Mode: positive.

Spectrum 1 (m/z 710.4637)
205.1205 8 C13H17O2+
219.1374 8 C14H19O2+
231.1381 2
301.2150 100 C20H29O2+
302.2186 22
303.2232 2
323.1974 5 C22H27O2+
347.2206 4 C21H31O4+
367.1870 6 C23H27O4+
369.2034 81 C23H29O4+
370.2062 4
387.2142 2
Assignment: Tentatively COc1c(C(C)C)cc2c(c1O)C1(C(=O)O)CCCC(C)(C)C1CC2 or a related isomer (C21H30O4, [2M+NH4]+). This ion alone may not settle the call. (p = 0.58). RT = 7.5 min

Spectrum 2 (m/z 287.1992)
131.0478 11 C9H7O+
145.0636 11 C10H9O+
149.0584 32 C9H9O2+
150.0621 6
155.0831 6 C12H11+
157.0641 7 C11H9O+
163.0740 18 C10H11O2+
165.0875 10
169.0643 6
173.0585 14 C11H9O2+
175.0744 11 C11H11O2+
179.1040 7 C11H15O2+
183.0795 9
187.0728 10 C12H11O2+
189.0897 6 C12H13O2+ (C7H14 lost)
191.1057 81 C12H15O2+ (C7H12 lost)
192.1073 12
199.0745 7
201.0897 22 C13H13O2+ (C6H14 lost)
202.0962 9
203.1060 10 C13H15O2+ (C6H12 lost)
205.1205 29 C13H17O2+ (C6H10 lost)
214.0981 13
215.1046 45 C14H15O2+ (C5H12 lost)
216.1078 9
217.1218 51 C14H17O2+ (C5H10 lost)
218.1244 6
225.1252 9 C16H17O+ (C3H10O lost)
227.1061 16
229.1216 65 C15H17O2+ (C4H10 lost)
230.1243 14
231.1333 8
242.1290 21
243.1364 57 C16H19O2+ (C3H8 lost)
244.1412 11
285.1837 100
Assignment: C19H27O2+; most likely C19H26O2 as [M+H]+. No structure assigned. (p = 0.82). RT = 8.0 min

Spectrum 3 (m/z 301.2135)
81.0681 7 C6H9+
123.1144 14
131.0464 14
149.0575 41 C9H9O2+
157.0663 9
163.0746 25 C10H11O2+
165.0900 24 C10H13O2+
173.0630 10
177.0890 9 C11H13O2+
179.1054 20 C11H15O2+
183.0808 9
185.0956 9 C13H13O+
187.0730 8 C12H11O2+
187.1073 8
189.0916 12
191.1051 100 C12H15O2+
192.1106 10
201.0910 18 C13H13O2+
202.0946 8
203.1060 11 C13H15O2+ (C7H14 lost)
205.1216 55 C13H17O2+ (C7H12 lost)
211.1111 10
214.0924 8
215.1066 34 C14H15O2+ (C6H14 lost)
216.1132 12
217.1203 28 C14H17O2+ (C6H12 lost)
219.1358 17 C14H19O2+ (C6H10 lost)
225.1252 7
227.1141 7
229.1188 42 C15H17O2+ (C5H12 lost)
230.1240 15
231.1374 32 C15H19O2+ (C5H10 lost)
242.1299 12
243.1374 40 C16H19O2+ (C4H10 lost)
285.1846 65 C19H25O2+ (CH4 lost)
286.1894 14
Assignment: Best ion formula, uncertain: C20H29O2+. (p = 0.76). RT = 8.0 min

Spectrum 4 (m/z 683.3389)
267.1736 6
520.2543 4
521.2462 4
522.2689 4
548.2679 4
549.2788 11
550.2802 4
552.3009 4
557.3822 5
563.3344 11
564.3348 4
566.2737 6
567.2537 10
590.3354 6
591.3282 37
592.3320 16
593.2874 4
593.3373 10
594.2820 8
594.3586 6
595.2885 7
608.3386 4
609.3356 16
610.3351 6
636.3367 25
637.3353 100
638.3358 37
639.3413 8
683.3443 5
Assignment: Neutral losses: CH2O2 to 637.3353, C2H2O3 to 609.3356. Candidate ion formulas, none certain: C39H47N4O7+ 0.15. RT = 8.6 min

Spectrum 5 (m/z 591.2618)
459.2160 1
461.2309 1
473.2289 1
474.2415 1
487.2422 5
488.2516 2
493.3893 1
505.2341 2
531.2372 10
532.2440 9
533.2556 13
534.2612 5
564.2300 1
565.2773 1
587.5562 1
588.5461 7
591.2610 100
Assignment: Neutral losses: C2H4O2 to 531.2372, C5H8O4 to 459.2160. RT = 8.7 min

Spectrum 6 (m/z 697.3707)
215.1063 6 C14H15O2+
231.1332 2
239.2346 2
259.0973 3
267.1729 4 C19H23O+
273.1812 9
283.1692 6 C19H23O2+
301.1787 15 C19H25O3+
301.2131 9
302.1815 3
302.2198 3
323.1648 2
323.1975 14
324.2038 12
325.2067 2
329.1707 5
351.1550 67
352.1585 17
353.1584 2
368.1954 3
369.1685 55 C22H25O5+
369.2011 100
370.1725 12
370.2059 25
371.2139 4
387.1780 4
387.2151 3
573.4884 2
575.5017 17
608.3000 7
609.3038 3
697.3720 93 C41H54NaO8+ precursor
Assignment: Best ion formula, uncertain: C41H54NaO8+. This ion alone may not settle the call. (p = 0.85). RT = 9.3 min

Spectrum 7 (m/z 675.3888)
205.1210 41 C13H17O2+
206.1237 6
215.1051 3
219.1365 39 C14H19O2+
220.1397 7
231.1360 17 C15H19O2+
245.1523 3
259.0946 3
259.1672 4
267.1751 2
273.1830 3
283.1678 4
285.1859 3
301.2151 100 C20H29O2+
302.1835 3
302.2186 22
303.2207 3
329.1723 9 C20H25O4+
330.1804 2
675.3868 4 C41H55O8+ precursor
Assignment: Best ion formula, uncertain: C41H55O8+. (p = 0.88). RT = 9.3 min

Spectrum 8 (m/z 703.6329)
95.0855 3 C7H11+
109.1014 3 C8H13+
121.0991 2
123.1171 4 C9H15+
137.1294 3
155.0112 2
183.0398 6
239.2386 6
245.2264 2
263.2347 5
264.2394 2
313.2735 7 C19H37O3+
337.2726 4 C21H37O3+
384.3265 18 C26H42NO+
385.3296 7
401.3529 9
402.3544 2
575.5028 67 C34H68N2NaO3+
575.5714 2
576.5087 25
577.5094 6
578.5070 2
603.5316 2
604.5423 2
665.5965 6
666.5962 2
703.6324 100 C42H84N2NaO4+ precursor
Assignment: C42H84N2NaO4+; most likely C42H84N2O4 as [M+Na]+. No structure assigned. Class: Fatty Acyls. This ion alone may not settle the call. (p = 0.88). RT = 9.6 min

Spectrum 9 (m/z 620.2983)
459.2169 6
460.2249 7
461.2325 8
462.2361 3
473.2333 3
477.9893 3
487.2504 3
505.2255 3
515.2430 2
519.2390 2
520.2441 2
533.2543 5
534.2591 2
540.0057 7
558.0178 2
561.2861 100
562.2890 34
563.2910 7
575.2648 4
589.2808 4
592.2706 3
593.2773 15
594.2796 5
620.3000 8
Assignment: Candidate ion formulas, none certain: C39H42NO6+ 0.13. RT = 9.7 min

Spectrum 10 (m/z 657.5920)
105.0686 11 C8H9+
117.0695 3
272.2000 4
355.2955 8
358.3086 100 C24H40NO+
359.3163 29
360.3146 6
375.3343 16 C24H43N2O+
376.3362 7
384.3268 67 C26H42NO+
385.3326 12
401.3521 22 C26H45N2O+
402.3568 6
639.5777 16 C42H75N2O2+ (H2O lost)
640.5864 9
Assignment: Best ion formula, uncertain: C42H77N2O3+. (p = 0.61). RT = 10.5 min

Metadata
Source given for the study: food metagenome
Mass spectrometer: maXis
Method: dilution 1x
Dataset: GFOP - subsets - Qemistree
Keywords: food, global foodomics
